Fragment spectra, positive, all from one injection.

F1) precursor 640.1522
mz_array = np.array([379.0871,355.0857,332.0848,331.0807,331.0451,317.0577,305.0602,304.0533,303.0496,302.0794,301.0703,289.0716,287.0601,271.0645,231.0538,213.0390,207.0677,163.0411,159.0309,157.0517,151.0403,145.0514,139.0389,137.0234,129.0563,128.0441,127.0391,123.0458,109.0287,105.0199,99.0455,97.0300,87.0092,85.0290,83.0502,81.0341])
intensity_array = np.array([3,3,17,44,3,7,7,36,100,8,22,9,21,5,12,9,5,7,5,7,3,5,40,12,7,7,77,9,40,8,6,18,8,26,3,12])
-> Ion C27H30NO17+, likely [M+NH4]+ of C27H26O17; structure open. Confidence 0.74. It comes off at 2.6 min.
Assigned peaks: 331.0807: C17H15O7+; 303.0496: C15H11O7+; 301.0703: C16H13O6+; 289.0716: C15H13O6+; 231.0538: C12H9NO4+•; 213.0390: C9H9O6+; 139.0389: C7H7O3+; 137.0234: C7H5O3+; 127.0391: C6H7O3+; 109.0287: C6H5O2+; 85.0290: C4H5O2+; 81.0341: C5H5O+
Structure candidates for C27H26O17 [M+NH4]+, most likely first: O=C(O)CC(=O)OCC1OC(OC2=Cc3c(O)cc(O)cc3OC2c2ccc(O)c(O)c2)C(O)C(OC(=O)CC(=O)O)C1O, p=30%; O=C(O)CC(=O)OCC1OC(OC2=Cc3c(O)cc(O)cc3OC2c2ccc(O)c(O)c2)C(OC(=O)CC(=O)O)C(O)C1O (in silico), p=3%; something else, p=67%

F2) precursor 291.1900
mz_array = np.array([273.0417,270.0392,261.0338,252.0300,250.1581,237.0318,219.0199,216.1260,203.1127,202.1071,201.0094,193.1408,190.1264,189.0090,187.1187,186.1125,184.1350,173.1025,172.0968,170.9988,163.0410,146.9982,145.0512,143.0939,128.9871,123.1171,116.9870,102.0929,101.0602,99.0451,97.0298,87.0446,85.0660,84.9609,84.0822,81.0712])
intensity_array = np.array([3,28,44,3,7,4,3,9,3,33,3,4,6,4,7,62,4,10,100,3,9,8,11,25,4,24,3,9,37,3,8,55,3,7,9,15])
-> Low-mass fragments fit 172.0968 C8H14NO3+, 123.1171 C9H15+, 101.0602 C5H9O2+, 87.0446 C4H7O2+. It comes off at 2.6 min.

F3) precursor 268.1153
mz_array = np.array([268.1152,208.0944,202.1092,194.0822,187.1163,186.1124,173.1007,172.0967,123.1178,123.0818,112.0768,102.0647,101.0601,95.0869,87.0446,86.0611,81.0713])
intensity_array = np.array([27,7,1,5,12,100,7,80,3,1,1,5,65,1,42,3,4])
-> Ion C11H19NNaO5+, likely [M+Na]+ of C11H19NO5; structure open. Likely class: Carboxylic acids and derivatives. This ion alone may not settle the call. Confidence 0.85. It comes off at 2.6 min.
Assigned peaks: 268.1152: C11H19NNaO5+ precursor; 208.0944: C9H15NNaO3+ loss of C2H4O2; 194.0822: C10H12NO3+ loss of CH7NaO2; 186.1124: C9H16NO3+ loss of C2H3NaO2; 172.0967: C8H14NO3+ loss of C3H5NaO2; 101.0601: C5H9O2+; 87.0446: C4H7O2+

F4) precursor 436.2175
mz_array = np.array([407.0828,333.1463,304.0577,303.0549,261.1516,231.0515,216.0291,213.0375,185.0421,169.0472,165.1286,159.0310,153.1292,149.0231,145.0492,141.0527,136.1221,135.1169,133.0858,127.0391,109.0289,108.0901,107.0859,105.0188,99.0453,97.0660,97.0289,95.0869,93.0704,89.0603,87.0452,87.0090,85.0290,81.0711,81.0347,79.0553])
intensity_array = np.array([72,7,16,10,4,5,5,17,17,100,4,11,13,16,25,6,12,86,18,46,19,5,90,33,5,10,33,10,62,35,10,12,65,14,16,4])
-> Ion C19H34NO10+, likely [M+NH4]+ of C19H30O10; structure open. Confidence 0.94. It comes off at 2.8 min.
Assigned peaks: 216.0291: C11H6NO4+; 165.1286: C11H17O+; 159.0310: C9H5NO2+•; 149.0231: C8H5O3+; 145.0492: C6H9O4+; 135.1169: C10H15+; 133.0858: C6H13O3+; 127.0391: C6H7O3+; 109.0289: C6H5O2+; 107.0859: C8H11+; 105.0188: C3H5O4+; 97.0660: C6H9O+; 97.0289: C5H5O2+; 93.0704: C7H9+; 89.0603: C4H9O2+; 85.0290: C4H5O2+; 79.0553: C6H7+
Structure candidates for C19H30O10 [M+NH4]+, most likely first: CC(C)C1=CC(OC2OC(COC(=O)CC(=O)O)C(O)C(O)C2O)C(C)(O)CC1, p=10%; CC(C)C1=C(OC2OC(COC(=O)CC(=O)O)C(O)C(O)C2O)CC(C)(O)CC1, p=4%; something else, p=86%

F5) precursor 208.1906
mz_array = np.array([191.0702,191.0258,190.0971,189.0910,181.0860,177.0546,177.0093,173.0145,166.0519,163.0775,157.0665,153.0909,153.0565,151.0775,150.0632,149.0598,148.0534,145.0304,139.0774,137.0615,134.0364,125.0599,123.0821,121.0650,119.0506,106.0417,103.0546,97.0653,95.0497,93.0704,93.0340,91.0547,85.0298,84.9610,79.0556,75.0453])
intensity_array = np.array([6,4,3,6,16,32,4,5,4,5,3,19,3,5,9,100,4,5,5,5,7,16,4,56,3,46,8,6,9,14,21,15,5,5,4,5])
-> No annotation. It comes off at 2.6 min.

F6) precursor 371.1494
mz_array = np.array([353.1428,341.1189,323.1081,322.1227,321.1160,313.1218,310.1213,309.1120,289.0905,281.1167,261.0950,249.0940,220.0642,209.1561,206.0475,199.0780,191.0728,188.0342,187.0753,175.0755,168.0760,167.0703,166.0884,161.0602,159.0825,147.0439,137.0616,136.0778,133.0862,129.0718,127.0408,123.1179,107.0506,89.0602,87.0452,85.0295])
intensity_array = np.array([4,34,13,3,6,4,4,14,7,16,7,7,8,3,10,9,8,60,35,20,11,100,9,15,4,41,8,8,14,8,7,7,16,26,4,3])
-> Best ion formula, uncertain: C21H23O6+. Confidence 0.84. It comes off at 2.7 min.
Assigned peaks: 309.1120: C19H17O4+ loss of C2H6O2; 187.0753: C12H11O2+; 175.0755: C11H11O2+; 167.0703: C9H11O3+; 161.0602: C10H9O2+; 147.0439: C9H7O2+; 123.1179: C9H15+; 87.0452: C4H7O2+

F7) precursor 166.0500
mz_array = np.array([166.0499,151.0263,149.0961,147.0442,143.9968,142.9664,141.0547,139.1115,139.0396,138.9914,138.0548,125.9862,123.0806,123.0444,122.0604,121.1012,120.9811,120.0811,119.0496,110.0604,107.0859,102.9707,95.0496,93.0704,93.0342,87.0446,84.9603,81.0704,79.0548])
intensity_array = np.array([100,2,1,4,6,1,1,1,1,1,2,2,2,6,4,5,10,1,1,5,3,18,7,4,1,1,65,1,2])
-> Probably not a sample metabolite as such: calcium adduct ion, CaC2H12N3O3+. Confidence 0.59. It comes off at 2.8 min.

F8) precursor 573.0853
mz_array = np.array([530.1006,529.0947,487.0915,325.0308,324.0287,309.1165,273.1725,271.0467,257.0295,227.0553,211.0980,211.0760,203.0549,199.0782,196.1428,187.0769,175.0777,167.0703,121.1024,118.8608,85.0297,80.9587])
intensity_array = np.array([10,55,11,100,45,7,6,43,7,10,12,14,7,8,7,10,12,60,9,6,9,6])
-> Ion C24H22NaO15+, likely [M+Na]+ of C24H22O15; structure open. It comes off at 2.7 min.

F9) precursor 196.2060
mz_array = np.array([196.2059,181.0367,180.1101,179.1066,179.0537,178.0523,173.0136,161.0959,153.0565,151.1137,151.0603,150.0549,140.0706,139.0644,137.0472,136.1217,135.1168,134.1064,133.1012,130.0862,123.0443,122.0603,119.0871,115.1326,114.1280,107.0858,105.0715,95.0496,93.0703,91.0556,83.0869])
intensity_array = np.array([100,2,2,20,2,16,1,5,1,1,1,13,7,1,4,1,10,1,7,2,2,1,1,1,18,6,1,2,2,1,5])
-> Best ion formula, uncertain: C13H26N+. It comes off at 2.6 min.

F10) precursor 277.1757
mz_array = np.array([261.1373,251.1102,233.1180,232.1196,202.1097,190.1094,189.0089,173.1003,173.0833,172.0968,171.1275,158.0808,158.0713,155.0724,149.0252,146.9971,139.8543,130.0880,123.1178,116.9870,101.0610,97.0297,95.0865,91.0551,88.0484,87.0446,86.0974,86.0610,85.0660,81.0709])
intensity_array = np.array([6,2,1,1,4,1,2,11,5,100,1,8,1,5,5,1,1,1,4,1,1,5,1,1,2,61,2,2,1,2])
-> Best ion formula, uncertain: C12H25N2O5+. Confidence 0.90. It comes off at 2.7 min.
Assigned peaks: 172.0968: C8H14NO3+; 158.0808: C7H12NO3+; 87.0446: C4H7O2+

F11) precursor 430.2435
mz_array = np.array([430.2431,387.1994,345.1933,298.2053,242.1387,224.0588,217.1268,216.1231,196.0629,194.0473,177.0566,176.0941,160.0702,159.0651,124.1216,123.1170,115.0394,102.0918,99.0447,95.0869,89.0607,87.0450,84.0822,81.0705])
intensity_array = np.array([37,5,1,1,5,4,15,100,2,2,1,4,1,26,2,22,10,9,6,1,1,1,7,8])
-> [M+H]+ of C21H35NO8, probably COC(=O)CCC(=O)OCCN1C(C)(C)CC(OC(=O)CCC(=O)OC)CC1(C)C. Likely class: Carboxylic acids and derivatives. Confidence 0.78. It comes off at 2.6 min.
Assigned peaks: 430.2431: C21H36NO8+ precursor; 242.1387: C12H20NO4+; 216.1231: C10H18NO4+; 159.0651: C7H11O4+; 123.1170: C9H15+; 115.0394: C5H7O3+; 102.0918: C5H12NO+; 99.0447: C5H7O2+; 81.0705: C6H9+
Structure candidates for C21H35NO8 [M+H]+, most likely first: COC(=O)CCC(=O)OCCN1C(C)(C)CC(OC(=O)CCC(=O)OC)CC1(C)C, p=78%; something else, p=22%

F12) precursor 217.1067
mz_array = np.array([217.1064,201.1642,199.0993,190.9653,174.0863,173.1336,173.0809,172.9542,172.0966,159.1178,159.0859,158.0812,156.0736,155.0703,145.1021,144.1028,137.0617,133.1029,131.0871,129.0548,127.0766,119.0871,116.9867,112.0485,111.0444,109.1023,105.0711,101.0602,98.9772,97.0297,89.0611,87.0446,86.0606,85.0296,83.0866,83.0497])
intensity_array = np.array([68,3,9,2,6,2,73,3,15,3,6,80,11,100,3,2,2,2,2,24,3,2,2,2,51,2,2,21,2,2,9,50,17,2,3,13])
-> [M+H]+ of C10H16O5; best candidate, uncertain: Lactone G (AA-DEG), O=C1CCCCC(=O)OCCOCCO1. This scan alone may not settle the call. Confidence 0.58. It comes off at 2.7 min.
Assigned peaks: 217.1064: C10H17O5+ precursor; 173.0809: C8H13O4+ loss of C2H4O; 155.0703: C8H11O3+ loss of C2H6O2; 129.0548: C6H9O3+ loss of C4H8O2; 111.0444: C6H7O2+; 101.0602: C5H9O2+; 87.0446: C4H7O2+; 83.0497: C5H7O+
Structure candidates for C10H16O5 [M+H]+, most likely first: Lactone G (AA-DEG), O=C1CCCCC(=O)OCCOCCO1, p=58%; something else, p=42%

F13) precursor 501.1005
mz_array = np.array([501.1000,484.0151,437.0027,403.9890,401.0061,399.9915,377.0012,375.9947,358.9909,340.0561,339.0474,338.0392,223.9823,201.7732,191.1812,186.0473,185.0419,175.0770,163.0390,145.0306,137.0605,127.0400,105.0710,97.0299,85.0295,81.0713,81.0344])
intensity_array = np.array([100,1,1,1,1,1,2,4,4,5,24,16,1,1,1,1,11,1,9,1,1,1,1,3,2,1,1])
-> Tentatively Isorhamnetin-3-O-glucoside, COc1cc(-c2oc3cc(O)cc(O)c3c(=O)c2OC2OC(CO)C(O)C(O)C2O)ccc1O or a related isomer (C22H22O12, [M+Na]+). Likely class: Flavonoids. Confidence 0.59. It comes off at 2.8 min.
Assigned peaks: 501.1000: C22H22NaO12+ precursor; 340.0561: C16H13NaO7+•; 339.0474: C16H12NaO7+; 338.0392: C16H11NaO7+•; 185.0419: C6H10NaO5+; 163.0390: C9H7O3+; 137.0605: C8H9O2+; 127.0400: C6H7O3+; 85.0295: C4H5O2+
Structure candidates for C22H22O12 [M+Na]+, most likely first: Isorhamnetin-3-O-glucoside, COc1cc(-c2oc3cc(O)cc(O)c3c(=O)c2OC2OC(CO)C(O)C(O)C2O)ccc1O, p=59%; Rhamnetin 3-galactoside, COc1cc(O)c2c(=O)c(OC3OC(CO)C(O)C(O)C3O)c(-c3ccc(O)c(O)c3)oc2c1, p=20%; something else, p=21%

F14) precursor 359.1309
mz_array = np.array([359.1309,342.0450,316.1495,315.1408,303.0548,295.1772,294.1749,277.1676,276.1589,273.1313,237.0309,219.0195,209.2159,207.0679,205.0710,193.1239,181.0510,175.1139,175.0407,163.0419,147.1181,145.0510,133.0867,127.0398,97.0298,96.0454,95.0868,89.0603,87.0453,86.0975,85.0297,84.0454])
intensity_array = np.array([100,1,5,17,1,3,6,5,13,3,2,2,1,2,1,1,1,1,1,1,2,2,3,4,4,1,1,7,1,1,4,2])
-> Best ion formula, uncertain: C14H24NaO9+. It comes off at 2.6 min.

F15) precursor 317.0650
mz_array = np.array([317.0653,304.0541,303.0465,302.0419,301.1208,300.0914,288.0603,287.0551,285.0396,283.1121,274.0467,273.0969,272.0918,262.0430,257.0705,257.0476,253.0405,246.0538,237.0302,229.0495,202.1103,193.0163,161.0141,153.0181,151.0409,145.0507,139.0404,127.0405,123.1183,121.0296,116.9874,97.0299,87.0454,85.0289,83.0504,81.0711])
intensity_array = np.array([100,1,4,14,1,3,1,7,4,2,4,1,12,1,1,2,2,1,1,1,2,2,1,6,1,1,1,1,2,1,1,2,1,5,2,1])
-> Ion formula C16H13O7+; adduct and structure open. It comes off at 2.7 min.

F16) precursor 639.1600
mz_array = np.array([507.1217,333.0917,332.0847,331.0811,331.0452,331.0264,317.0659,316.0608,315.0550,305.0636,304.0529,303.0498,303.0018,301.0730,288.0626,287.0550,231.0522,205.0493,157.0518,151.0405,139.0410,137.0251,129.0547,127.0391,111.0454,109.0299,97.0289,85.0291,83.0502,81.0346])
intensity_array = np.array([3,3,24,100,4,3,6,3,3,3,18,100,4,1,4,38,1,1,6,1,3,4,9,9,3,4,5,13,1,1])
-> Low-mass fragments fit 129.0547 C6H9O3+, 127.0391 C6H7O3+, 85.0291 C4H5O2+. It comes off at 2.7 min.

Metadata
Source: Zea mays
Mass spectrometer: Q-Exactive
Study design: Untargeted LC-MS/MS metabolomics of maize plants, with healthy and infected groups and a set of tissue-type samples. The design appears to compare healthy with infected plants.
Method: Q-Exactive LC-MS/MS
Health: infected
Dataset: 3D-Maize I
MassIVE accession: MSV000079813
